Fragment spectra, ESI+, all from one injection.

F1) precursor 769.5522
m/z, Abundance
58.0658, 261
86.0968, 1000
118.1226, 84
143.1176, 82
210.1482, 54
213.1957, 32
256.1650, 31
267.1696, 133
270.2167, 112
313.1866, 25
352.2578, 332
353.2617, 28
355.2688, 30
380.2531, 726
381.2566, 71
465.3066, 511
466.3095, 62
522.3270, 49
Tentative composition C38H73N8O8+. It comes off at 557 s.
Chance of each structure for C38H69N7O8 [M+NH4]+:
- Trichodecenin I, CCCCCC=CCCC(=O)NCC(=O)NCC(=O)NC(CC(C)C)C(=O)NC(C)(C)C(=O)NCC(=O)NC(C(=O)NC(CO)CC(C)C)C(C)CC, p=10%
- none of these, p=90%
Peaks:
- 58.0658 C3H8N+
- 86.0968 C5H12N+
- 118.1226 C6H16NO+
- 143.1176 C7H15N2O+
- 210.1482 C12H20NO2+
- 267.1696 C14H23N2O3+
- 465.3066 C24H41N4O5+

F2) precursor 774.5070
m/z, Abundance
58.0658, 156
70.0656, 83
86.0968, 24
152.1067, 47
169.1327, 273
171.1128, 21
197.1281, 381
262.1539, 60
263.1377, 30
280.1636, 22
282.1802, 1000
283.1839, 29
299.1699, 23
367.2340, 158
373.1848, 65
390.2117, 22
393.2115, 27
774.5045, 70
Tentatively Trichodecenin I, CCCCCC=CCCC(=O)NCC(=O)NCC(=O)NC(CC(C)C)C(=O)NC(C)(C)C(=O)NCC(=O)NC(C(=O)NC(CO)CC(C)C)C(C)CC or a related isomer (C38H69N7O8, [M+Na]+). This ion alone may not settle the call. It comes off at 559 s.
Peaks:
- 58.0658 C3H8N+
- 70.0656 C4H8N+
- 152.1067 C9H14NO+
- 169.1327 C9H17N2O+
- 197.1281 C10H17N2O2+
- 774.5045 precursor

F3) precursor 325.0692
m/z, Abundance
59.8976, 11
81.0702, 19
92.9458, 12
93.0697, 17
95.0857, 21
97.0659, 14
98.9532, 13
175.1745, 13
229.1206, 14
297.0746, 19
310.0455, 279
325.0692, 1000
Tentatively Sterigmatocystin, COc1cc2c(c3oc4cccc(O)c4c(=O)c13)C1C=COC1O2 (C18H12O6, [M+H]+). It comes off at 562 s.

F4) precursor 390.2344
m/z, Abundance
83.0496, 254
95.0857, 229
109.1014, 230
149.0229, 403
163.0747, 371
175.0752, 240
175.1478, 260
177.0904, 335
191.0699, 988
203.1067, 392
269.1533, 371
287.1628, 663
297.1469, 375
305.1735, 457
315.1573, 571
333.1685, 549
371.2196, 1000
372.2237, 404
Fragments with one fitting formula: 109.1014 C8H13+, 95.0857 C7H11+, 83.0496 C5H7O+. It comes off at 562 s.

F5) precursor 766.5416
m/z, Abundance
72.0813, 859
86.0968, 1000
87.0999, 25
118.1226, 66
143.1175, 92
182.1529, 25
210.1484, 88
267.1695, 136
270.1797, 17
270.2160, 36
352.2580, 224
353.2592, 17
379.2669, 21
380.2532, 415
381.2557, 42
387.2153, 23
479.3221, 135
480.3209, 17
Tentative composition C39H72N7O8+. It comes off at 563 s.
Peaks:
- 72.0813 C4H10N+
- 86.0968 C5H12N+
- 118.1226 C6H16NO+
- 143.1175 C7H15N2O+
- 210.1484 C12H20NO2+
- 267.1695 C14H23N2O3+
- 479.3221 C25H43N4O5+

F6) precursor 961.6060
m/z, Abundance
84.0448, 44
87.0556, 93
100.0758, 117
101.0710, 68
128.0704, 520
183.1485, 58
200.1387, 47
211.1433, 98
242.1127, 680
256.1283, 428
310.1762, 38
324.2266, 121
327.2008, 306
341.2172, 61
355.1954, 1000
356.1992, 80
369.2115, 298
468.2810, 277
Fragments with one fitting formula: 101.0710 C4H9N2O+, 100.0758 C5H10NO+, 87.0556 C3H7N2O+. It comes off at 567 s.

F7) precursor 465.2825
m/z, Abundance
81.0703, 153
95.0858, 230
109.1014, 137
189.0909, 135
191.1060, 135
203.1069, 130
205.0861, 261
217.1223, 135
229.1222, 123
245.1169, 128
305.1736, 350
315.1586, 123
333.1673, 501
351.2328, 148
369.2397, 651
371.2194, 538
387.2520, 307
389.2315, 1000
Tentative composition C26H41O7+. It comes off at 569 s.
Peaks:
- 81.0703 C6H9+
- 95.0858 C7H11+
- 109.1014 C8H13+
- 189.0909 C12H13O2+
- 191.1060 C12H15O2+
- 203.1069 C13H15O2+
- 205.0861 C12H13O3+
- 217.1223 C14H17O2+
- 229.1222 C15H17O2+
- 245.1169 C15H17O3+
- 305.1736 C18H25O4+
- 351.2328 C24H31O2+
- 387.2520 C24H35O4+ (C2H6O3 lost)
- 389.2315 C23H33O5+ (C3H8O2 lost)

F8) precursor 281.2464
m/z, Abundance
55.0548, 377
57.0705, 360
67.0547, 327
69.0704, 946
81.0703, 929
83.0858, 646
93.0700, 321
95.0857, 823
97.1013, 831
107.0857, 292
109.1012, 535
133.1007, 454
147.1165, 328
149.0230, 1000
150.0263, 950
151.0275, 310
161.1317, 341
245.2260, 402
Ion formula C18H33O2+; adduct and structure open. Likely class: Fatty Acyls. It comes off at 570 s.
Peaks:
- 55.0548 C4H7+
- 57.0705 C4H9+
- 67.0547 C5H7+
- 69.0704 C5H9+
- 81.0703 C6H9+
- 83.0858 C6H11+
- 93.0700 C7H9+
- 95.0857 C7H11+
- 97.1013 C7H13+
- 107.0857 C8H11+
- 109.1012 C8H13+
- 133.1007 C10H13+
- 147.1165 C11H15+
- 245.2260 C18H29+ (2 H2O lost)

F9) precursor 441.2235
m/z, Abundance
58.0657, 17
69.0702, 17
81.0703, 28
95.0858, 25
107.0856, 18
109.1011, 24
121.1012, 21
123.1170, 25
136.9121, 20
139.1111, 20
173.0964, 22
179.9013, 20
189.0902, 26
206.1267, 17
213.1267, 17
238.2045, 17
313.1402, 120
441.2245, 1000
Tentative composition C24H34NaO6+. It comes off at 574 s.
Peaks:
- 69.0702 C5H9+
- 81.0703 C6H9+
- 95.0858 C7H11+
- 107.0856 C8H11+
- 109.1011 C8H13+
- 121.1012 C9H13+
- 123.1170 C9H15+
- 139.1111 C9H15O+
- 173.0964 C12H13O+
- 189.0902 C12H13O2+
- 213.1267 C15H17O+
- 313.1402 C17H22NaO4+
- 441.2245 precursor

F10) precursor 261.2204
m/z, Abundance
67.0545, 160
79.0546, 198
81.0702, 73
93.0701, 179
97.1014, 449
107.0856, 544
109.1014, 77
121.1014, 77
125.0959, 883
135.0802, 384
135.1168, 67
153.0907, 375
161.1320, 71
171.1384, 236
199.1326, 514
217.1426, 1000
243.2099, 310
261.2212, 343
Tentative composition C18H29O+. It comes off at 575 s.
Peaks:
- 67.0545 C5H7+
- 79.0546 C6H7+
- 81.0702 C6H9+
- 93.0701 C7H9+
- 97.1014 C7H13+
- 107.0856 C8H11+
- 109.1014 C8H13+
- 121.1014 C9H13+
- 125.0959 C8H13O+
- 135.0802 C9H11O+
- 135.1168 C10H15+
- 161.1320 C12H17+
- 243.2099 C18H27+ (H2O lost)
- 261.2212 precursor

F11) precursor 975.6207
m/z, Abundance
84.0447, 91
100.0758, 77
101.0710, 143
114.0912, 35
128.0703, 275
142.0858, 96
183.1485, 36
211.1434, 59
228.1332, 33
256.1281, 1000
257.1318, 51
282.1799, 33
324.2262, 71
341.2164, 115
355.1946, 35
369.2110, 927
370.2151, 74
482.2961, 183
Fragments with one fitting formula: 101.0710 C4H9N2O+, 100.0758 C5H10NO+, 84.0447 C4H6NO+. It comes off at 576 s.

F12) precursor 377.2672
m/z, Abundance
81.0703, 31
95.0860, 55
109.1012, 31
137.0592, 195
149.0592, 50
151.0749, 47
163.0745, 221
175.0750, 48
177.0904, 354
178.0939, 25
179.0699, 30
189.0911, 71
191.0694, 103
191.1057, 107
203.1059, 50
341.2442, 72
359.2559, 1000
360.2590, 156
Ion C23H37O4+, likely [M+H]+ of C23H36O4; structure open. It comes off at 577 s.

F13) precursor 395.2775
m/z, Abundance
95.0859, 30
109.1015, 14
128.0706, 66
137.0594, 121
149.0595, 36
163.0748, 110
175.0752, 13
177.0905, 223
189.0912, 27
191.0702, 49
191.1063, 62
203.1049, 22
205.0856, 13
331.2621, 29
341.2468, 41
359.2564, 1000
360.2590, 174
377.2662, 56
Ion C23H39O5+, likely [M+H]+ of C23H38O5; structure open. It comes off at 578 s.

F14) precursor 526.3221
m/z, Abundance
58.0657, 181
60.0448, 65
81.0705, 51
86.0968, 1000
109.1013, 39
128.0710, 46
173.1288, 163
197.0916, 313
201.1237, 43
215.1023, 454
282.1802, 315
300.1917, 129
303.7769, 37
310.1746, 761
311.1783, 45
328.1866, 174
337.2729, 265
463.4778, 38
Candidate ion formulas, none certain: C25H44N5O7+ (90% of fragment height). Fragments with one fitting formula: 173.1288 C8H17N2O2+, 86.0968 C5H12N+, 81.0705 C6H9+, 60.0448 C2H6NO+, 58.0657 C3H8N+. Commonly read as 86.0968 (leucine or isoleucine immonium), though other structures fit. It comes off at 578 s.

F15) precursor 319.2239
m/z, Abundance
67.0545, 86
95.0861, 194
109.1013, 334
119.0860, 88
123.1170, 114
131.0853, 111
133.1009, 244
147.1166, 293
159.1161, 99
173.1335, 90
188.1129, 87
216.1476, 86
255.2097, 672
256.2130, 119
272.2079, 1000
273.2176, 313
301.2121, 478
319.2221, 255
Ion C20H31O3+, likely [M+H]+ of C20H30O3; structure open. It comes off at 578 s.
Peaks:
- 67.0545 C5H7+
- 95.0861 C7H11+
- 109.1013 C8H13+
- 119.0860 C9H11+
- 123.1170 C9H15+
- 131.0853 C10H11+
- 133.1009 C10H13+
- 147.1166 C11H15+
- 159.1161 C12H15+
- 173.1335 C13H17+
- 255.2097 C19H27+ (CH2O2 + H2O lost)

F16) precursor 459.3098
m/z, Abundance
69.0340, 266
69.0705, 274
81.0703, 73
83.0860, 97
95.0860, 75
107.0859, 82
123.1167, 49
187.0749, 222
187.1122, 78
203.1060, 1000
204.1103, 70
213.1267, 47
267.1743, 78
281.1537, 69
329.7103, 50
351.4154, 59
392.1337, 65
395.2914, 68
Ion C28H43O5+, likely [M+H]+ of C28H42O5; structure open. It comes off at 587 s.
Peaks:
- 69.0340 C4H5O+
- 69.0705 C5H9+
- 81.0703 C6H9+
- 83.0860 C6H11+
- 95.0860 C7H11+
- 107.0859 C8H11+
- 123.1167 C9H15+
- 187.0749 C12H11O2+
- 187.1122 C13H15O+
- 203.1060 C13H15O2+
- 213.1267 C15H17O+
- 267.1743 C19H23O+

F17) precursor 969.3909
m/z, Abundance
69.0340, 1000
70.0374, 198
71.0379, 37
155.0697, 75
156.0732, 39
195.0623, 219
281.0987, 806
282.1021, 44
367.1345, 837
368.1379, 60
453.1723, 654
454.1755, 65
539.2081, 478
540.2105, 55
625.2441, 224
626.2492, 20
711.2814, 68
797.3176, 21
Ion C44H66NaO22+, likely [M+Na]+ of C44H66O22; structure open. It comes off at 589 s.
Chance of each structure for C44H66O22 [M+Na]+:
- CC1CC(=O)OC(C)CC(=O)OC(C)CC(=O)OC(C)CC(=O)OC(C)CC(=O)OC(C)CC(=O)OC(C)CC(=O)OC(C)CC(=O)OC(C)CC(=O)OC(C)CC(=O)OC(C)CC(=O)O1 (in silico), p=20%
- none of these, p=80%
Peaks:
- 69.0340 C4H5O+
- 155.0697 C8H11O3+
- 195.0623 C8H12NaO4+
- 281.0987 C12H18NaO6+
- 367.1345 C25H19O3+
- 453.1723 C20H30NaO10+
- 539.2081 C24H36NaO12+
- 625.2441 C28H42NaO14+
- 711.2814 C32H48NaO16+

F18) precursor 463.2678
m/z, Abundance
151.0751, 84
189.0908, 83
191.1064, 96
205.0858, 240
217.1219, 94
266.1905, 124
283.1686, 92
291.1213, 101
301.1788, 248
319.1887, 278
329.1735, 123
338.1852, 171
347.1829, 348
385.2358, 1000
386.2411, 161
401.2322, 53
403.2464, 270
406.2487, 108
Ion C26H39O7+, likely [M+H]+ of C26H38O7; structure open. It comes off at 590 s.
Chance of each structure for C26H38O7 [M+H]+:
- COc1cc(OC)c2c(c1)C(CCCCCCCCCC(=O)CCC(C)OC(C)=O)OC2=O (in silico), p=12%
- CJ-13, COc1cc(OC)c2c(c1)C(CCCCCCCCCC(CCC(C)=O)OC(C)=O)OC2=O, p=5%
- none of these, p=83%
Peaks:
- 151.0751 C9H11O2+
- 189.0908 C12H13O2+
- 191.1064 C12H15O2+
- 205.0858 C12H13O3+
- 217.1219 C14H17O2+
- 283.1686 C19H23O2+
- 291.1213 C16H19O5+
- 301.1788 C19H25O3+
- 329.1735 C20H25O4+
- 385.2358 C24H33O4+ (C2H6O3 lost)
- 401.2322 C24H33O5+ (C2H6O2 lost)
- 403.2464 C24H35O5+ (C2H4O2 lost)

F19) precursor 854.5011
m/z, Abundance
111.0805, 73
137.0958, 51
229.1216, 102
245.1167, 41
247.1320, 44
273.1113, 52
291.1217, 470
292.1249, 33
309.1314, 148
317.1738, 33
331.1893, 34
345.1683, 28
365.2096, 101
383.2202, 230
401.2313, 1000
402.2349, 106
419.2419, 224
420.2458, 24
Ion C48H72NO12+, likely [2M+NH4]+ of C24H34O6; structure open. This ion alone may not settle the call. It comes off at 591 s.
Peaks:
- 111.0805 C7H11O+
- 137.0958 C9H13O+
- 229.1216 C15H17O2+
- 245.1167 C15H17O3+
- 247.1320 C15H19O3+
- 273.1113 C16H17O4+
- 291.1217 C16H19O5+
- 365.2096 C24H29O3+
- 383.2202 C24H31O4+
- 401.2313 C24H33O5+
- 419.2419 C24H35O6+

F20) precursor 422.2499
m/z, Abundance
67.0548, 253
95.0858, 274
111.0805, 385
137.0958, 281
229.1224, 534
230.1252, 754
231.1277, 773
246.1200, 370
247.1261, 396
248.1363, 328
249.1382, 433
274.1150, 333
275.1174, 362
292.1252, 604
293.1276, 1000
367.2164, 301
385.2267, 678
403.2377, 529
Ion C19H32N7O4+, likely [M+H]+ of C19H31N7O4; structure open. It comes off at 592 s.
Chance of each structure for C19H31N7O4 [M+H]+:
- mopidamol, OCCN(CCO)c1nc(N2CCCCC2)c2nc(N(CCO)CCO)ncc2n1, p=47%
- none of these, p=53%
Peaks:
- 67.0548 C5H7+
- 95.0858 C7H11+
- 111.0805 C7H11O+
- 137.0958 C9H13O+
- 230.1252 C8H16N5O3+
- 246.1200 C8H16N5O4+
- 248.1363 C8H18N5O4+
- 275.1174 C16H13N5+•
- 293.1276 C16H15N5O+•

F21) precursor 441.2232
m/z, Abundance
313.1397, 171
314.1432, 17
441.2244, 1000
Ion C24H34NaO6+, likely [M+Na]+ of C24H34O6; structure open. This ion alone may not settle the call. It comes off at 597 s.
Peaks:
- 313.1397 C17H22NaO4+
- 441.2244 precursor

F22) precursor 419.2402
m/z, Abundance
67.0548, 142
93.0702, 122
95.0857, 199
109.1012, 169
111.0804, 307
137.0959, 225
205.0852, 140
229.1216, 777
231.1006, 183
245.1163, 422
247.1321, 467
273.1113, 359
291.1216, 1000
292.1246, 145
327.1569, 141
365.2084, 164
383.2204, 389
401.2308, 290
Ion C24H35O6+, likely [M+H]+ of C24H34O6; structure open. It comes off at 597 s.
Chance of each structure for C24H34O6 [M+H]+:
- COc1cc(OC)c2c(c1)C(CCCCCC(=O)CCCC1CCC(C)O1)OC2=O, p=11%
- COc1cc(OC)c2c(c1)C(CCCCCC1CCCC3(CCC(C)O3)O1)OC2=O, p=5%
- CJ-13, COc1cc(OC)c2c(c1)C(CCCCCCC1CCC3(CCC(C)O3)O1)OC2=O, p=4%
- none of these, p=80%
Peaks:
- 67.0548 C5H7+
- 93.0702 C7H9+
- 95.0857 C7H11+
- 109.1012 C8H13+
- 111.0804 C7H11O+
- 137.0959 C9H13O+
- 205.0852 C12H13O3+
- 229.1216 C15H17O2+
- 231.1006 C14H15O3+
- 245.1163 C15H17O3+
- 247.1321 C15H19O3+
- 273.1113 C16H17O4+
- 291.1216 C16H19O5+
- 383.2204 C24H31O4+ (2 H2O lost)
- 401.2308 C24H33O5+ (H2O lost)

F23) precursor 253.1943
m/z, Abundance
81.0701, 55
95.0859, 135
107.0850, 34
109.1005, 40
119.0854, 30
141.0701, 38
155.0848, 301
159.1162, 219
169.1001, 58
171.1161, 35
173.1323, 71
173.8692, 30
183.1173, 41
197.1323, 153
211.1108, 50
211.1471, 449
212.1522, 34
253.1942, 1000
Ion formula C19H25+; adduct and structure open. May be an in-source fragment. It comes off at 597 s.
Peaks:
- 81.0701 C6H9+
- 95.0859 C7H11+
- 107.0850 C8H11+
- 109.1005 C8H13+
- 119.0854 C9H11+
- 141.0701 C11H9+
- 155.0848 C12H11+ (C7H14 lost)
- 159.1162 C12H15+ (C7H10 lost)
- 171.1161 C13H15+ (C6H10 lost)
- 173.1323 C13H17+ (C6H8 lost)
- 183.1173 C14H15+ (C5H10 lost)
- 197.1323 C15H17+ (C4H8 lost)
- 253.1942 precursor

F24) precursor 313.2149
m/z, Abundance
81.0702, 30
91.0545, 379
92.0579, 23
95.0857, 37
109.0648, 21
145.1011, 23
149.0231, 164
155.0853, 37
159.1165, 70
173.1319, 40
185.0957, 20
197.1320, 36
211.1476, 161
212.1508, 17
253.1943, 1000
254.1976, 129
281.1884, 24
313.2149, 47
Tentative composition C21H29O2+. It comes off at 598 s.
Peaks:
- 91.0545 C7H7+
- 159.1165 C12H15+
- 211.1476 C16H19+
- 253.1943 C19H25+ (C2H4O2 lost)
- 313.2149 precursor

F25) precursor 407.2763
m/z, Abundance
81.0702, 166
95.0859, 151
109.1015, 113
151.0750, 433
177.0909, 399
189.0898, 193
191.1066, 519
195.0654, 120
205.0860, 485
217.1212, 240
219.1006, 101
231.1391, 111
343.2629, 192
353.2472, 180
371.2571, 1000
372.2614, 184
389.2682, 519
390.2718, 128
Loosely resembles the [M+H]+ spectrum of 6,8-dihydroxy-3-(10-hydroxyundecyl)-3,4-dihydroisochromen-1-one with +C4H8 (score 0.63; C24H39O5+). Candidate ion formulas, none certain: C24H39O5+ (82% of fragment height). Assuming C24H39O5+: main product ions: 389.2682 C24H37O4+, 371.2571 C24H35O3+, 353.2472 C24H33O2+, 343.2629 C23H35O2+, 231.1391 C15H19O2+, 219.1006 C13H15O3+, 205.0860 C12H13O3+, 195.0654 C10H11O4+, 191.1066 C12H15O2+, 177.0909 C11H13O2+, 151.0750 C9H11O2+, 109.1015 C8H13+, 95.0859 C7H11+, 81.0702 C6H9+. Mass differences fit H2O to 389.2682, 2 H2O to 371.2571, 3 H2O to 353.2472, CH2O2 + H2O to 343.2629. It comes off at 610 s.

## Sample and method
Organisms in the study include: Bacteria, Fungi
MS platform: Q Exactive Plus
Preparation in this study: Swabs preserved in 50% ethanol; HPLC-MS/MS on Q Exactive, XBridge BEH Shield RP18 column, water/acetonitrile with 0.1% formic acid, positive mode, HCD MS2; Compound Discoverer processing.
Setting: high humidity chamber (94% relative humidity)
Material: building material coupon swab
Project: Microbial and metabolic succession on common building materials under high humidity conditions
Keywords: metabolomics, built environment
Accession: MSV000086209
